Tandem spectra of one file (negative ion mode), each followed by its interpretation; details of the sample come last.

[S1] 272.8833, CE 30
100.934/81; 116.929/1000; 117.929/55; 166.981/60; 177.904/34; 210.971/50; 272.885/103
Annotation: Reads as inorganic or metal-containing ion. The spectrum may be mixed. RT 321 s.

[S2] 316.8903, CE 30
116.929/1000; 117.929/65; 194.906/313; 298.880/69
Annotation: Reads as inorganic or metal-containing ion. RT 322 s.

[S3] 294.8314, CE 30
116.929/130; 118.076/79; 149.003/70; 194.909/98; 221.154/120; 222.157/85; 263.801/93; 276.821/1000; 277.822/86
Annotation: Reads as inorganic or metal-containing ion. RT 322 s.

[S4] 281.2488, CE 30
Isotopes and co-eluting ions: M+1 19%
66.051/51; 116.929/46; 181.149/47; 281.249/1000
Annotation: Best ion formula, uncertain: C18H33O2-. May be an in-source fragment. RT 322 s.

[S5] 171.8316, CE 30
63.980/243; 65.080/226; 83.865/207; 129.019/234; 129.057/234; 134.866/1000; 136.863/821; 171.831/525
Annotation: Reads as inorganic or metal-containing ion. A better scan would help confirm this. RT 322 s.

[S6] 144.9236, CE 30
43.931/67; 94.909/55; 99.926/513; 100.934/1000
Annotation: Reads as inorganic or metal-containing ion. A better scan would help confirm this. RT 323 s.

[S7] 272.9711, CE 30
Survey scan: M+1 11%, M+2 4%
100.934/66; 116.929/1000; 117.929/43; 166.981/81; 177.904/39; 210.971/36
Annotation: Reads as inorganic or metal-containing ion. RT 323 s.

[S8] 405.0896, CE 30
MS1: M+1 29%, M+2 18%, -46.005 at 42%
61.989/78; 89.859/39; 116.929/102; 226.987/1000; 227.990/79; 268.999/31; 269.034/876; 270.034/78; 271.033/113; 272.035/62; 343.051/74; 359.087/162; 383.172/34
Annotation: Formula candidates: C19H15F2N2O6-, score 0.09. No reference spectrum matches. RT 323 s.

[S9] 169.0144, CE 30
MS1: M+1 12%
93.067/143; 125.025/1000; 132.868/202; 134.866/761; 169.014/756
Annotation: [M-H]- of C7H6O5; best candidate, uncertain: Gallic acid, O=C(O)c1cc(O)c(O)c(O)c1. RT 324 s.

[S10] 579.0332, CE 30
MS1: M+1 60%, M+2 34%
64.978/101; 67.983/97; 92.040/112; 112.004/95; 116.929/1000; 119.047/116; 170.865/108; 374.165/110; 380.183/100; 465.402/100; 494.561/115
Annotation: Reads as inorganic or metal-containing ion. A better scan would help confirm this. RT 324 s.

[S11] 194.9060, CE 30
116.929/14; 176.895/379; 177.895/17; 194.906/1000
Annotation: Reads as inorganic or metal-containing ion. RT 324 s.

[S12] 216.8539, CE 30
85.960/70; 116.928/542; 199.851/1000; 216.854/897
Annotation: Reads as inorganic or metal-containing ion. A better scan would help confirm this. RT 324 s.

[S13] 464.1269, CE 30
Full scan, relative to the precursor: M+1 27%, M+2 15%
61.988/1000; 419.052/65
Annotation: Formula candidates: C27H18N3O5-, score 0.39. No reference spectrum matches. RT 324 s.

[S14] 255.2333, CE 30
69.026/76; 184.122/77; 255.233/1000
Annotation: Best ion formula, uncertain: C16H31O2-. A better scan would help confirm this. The spectrum may be mixed. RT 324 s.

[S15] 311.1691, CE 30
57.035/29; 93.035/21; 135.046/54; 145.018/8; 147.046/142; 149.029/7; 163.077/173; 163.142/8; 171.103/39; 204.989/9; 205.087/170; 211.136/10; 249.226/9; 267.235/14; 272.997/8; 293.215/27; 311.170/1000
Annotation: Formula candidates: C17H27O3S-, score 0.73. The first would be C17H28O3S as [M-H]-. Under C17H27O3S-: fragment formulas: 205.087 C12H13O3-, 171.103 C9H15O3-, 163.077 C10H11O2-, 147.046 C9H7O2-, 135.046 C8H7O2-, 93.035 C6H5O-, 57.035 C3H5O-. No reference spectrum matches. The spectrum may be mixed. RT 325 s.

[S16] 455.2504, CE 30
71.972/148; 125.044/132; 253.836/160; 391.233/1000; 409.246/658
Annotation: Losses from the precursor: CH2O2 to 409.246, CH2O2 + H2O to 391.233. No confident formula. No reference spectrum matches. The spectrum may be mixed. RT 325 s.

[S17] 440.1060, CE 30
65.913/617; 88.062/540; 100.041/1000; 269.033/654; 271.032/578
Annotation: Best ion formula, uncertain: C19H23ClN3O5S-. RT 325 s.

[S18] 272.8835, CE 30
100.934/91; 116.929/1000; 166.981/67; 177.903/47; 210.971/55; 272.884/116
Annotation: Reads as inorganic or metal-containing ion. The spectrum may be mixed. RT 325 s.

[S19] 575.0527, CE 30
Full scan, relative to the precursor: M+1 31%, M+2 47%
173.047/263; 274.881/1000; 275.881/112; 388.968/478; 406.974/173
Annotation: Reads as inorganic or metal-containing ion. RT 325 s.

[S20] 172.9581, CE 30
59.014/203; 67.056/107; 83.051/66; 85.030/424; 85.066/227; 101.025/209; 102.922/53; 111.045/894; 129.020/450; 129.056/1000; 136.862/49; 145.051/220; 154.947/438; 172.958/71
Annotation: Losses from the precursor: H2O to 154.947. No confident formula. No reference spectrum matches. The spectrum may be mixed. RT 325 s.

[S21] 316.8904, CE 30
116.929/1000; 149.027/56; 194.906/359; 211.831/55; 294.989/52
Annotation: Reads as inorganic or metal-containing ion. RT 326 s.

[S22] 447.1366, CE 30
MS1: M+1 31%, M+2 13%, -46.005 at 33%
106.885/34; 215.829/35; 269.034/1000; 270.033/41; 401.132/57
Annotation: Formula candidates: C25H20FN2O5-, score 0.37. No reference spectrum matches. RT 327 s.

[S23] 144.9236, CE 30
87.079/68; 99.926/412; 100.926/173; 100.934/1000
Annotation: Reads as inorganic or metal-containing ion. A better scan would help confirm this. RT 327 s.

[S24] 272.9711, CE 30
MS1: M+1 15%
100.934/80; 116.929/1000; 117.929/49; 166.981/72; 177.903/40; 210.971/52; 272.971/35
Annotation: Reads as inorganic or metal-containing ion. RT 327 s.

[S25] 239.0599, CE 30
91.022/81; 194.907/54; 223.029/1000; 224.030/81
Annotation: Formula candidates: C8H15O6S-, score 0.70; C11H12ClN2O2-, score 0.14. The first would be C8H16O6S as [M-H]-. Under C8H15O6S-: fragments: 223.029 C7H11O6S-, 91.022 C3H7OS-. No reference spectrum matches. RT 327 s.

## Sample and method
Organism or sample type: Chryseobacterium timonianum
Instrument: Thermo Orbitrap Exploris 120
Strain: isolate G5
Group: psychrophile
Method: negative ion mode
Treatment: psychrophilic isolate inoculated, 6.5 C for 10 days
Material: sterilized milk culture
Sample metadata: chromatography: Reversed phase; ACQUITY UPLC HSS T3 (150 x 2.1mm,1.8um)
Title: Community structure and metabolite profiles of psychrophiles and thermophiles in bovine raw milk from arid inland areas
